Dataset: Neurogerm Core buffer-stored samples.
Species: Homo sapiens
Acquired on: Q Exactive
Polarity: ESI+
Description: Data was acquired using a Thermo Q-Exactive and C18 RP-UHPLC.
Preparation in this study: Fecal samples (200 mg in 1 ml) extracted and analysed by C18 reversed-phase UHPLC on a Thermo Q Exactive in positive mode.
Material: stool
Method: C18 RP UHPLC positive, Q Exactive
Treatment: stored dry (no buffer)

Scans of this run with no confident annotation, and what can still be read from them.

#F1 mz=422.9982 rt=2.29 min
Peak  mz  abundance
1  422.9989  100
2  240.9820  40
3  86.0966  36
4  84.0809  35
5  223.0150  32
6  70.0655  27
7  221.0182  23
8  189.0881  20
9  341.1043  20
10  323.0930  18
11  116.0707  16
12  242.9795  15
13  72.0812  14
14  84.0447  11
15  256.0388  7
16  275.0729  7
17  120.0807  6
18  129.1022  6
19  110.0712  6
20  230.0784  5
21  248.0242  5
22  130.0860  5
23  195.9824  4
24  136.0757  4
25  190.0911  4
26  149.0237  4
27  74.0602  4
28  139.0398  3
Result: Small ions: 136.0757 C8H10NO+, 129.1022 C6H13N2O+, 120.0807 C8H10N+, 116.0707 C5H10NO2+, 110.0712 C5H8N3+, 86.0966 C5H12N+, 84.0809 C5H10N+, 84.0447 C4H6NO+, 74.0602 C3H8NO+, 72.0812 C4H10N+, 70.0655 C4H8N+.

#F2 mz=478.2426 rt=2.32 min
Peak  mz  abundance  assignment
1  191.1040  100
2  146.0601  93  C9H8NO+
3  192.0656  78  C10H10NO3+
4  269.1507  64  C13H21N2O4+
5  174.0550  49  C10H8NO2+
6  182.1038  40  C7H12N5O+
7  192.0879  37  C8H10N5O+
8  288.1450  33  C14H18N5O2+ loss of C12H14O2
9  210.0986  24  C8H12N5O2+
10  478.2436  16  C26H32N5O4+ precursor
11  79.0544  11  C6H7+
12  84.0808  7  C5H10N+
13  70.0655  6  C4H8N+
14  189.0884  5
15  270.1527  4
16  193.0693  4
17  86.0965  4
18  147.0636  3
19  116.0706  3
20  289.1483  3
Result: C26H32N5O4+; most likely C13H14N2O2 as [2M+NH4]+. No structure assigned. This ion alone may not settle the call. Confidence 0.72.

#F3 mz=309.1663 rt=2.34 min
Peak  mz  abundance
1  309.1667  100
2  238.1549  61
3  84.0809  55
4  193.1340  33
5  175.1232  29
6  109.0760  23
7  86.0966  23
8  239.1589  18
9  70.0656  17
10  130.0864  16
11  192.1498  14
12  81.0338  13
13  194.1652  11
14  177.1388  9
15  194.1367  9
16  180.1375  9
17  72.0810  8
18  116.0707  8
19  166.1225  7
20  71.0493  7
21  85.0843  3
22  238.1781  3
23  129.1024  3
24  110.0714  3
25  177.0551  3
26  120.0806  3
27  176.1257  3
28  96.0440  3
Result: Candidate ion formulas, none certain: C13H21N6O3+ 0.69. The first would be C13H20N6O3 as [M+H]+. If C13H21N6O3+: peaks explained: 238.1549 C12H20N3O2+, 194.1652 C11H20N3+, 193.1340 C11H17N2O+, 192.1498 C11H18N3+, 177.1388 C11H17N2+, 175.1232 C11H15N2+, 166.1225 C10H16NO+, 130.0864 C6H12NO2+, 129.1024 C6H13N2O+, 120.0806 C8H10N+, 116.0707 C5H10NO2+, 110.0714 C5H8N3+, 109.0760 C6H9N2+, 96.0440 C5H6NO+, 86.0966 C5H12N+, 84.0809 C5H10N+, 81.0338 C5H5O+, 72.0810 C4H10N+, 71.0493 C4H7O+, 70.0656 C4H8N+.
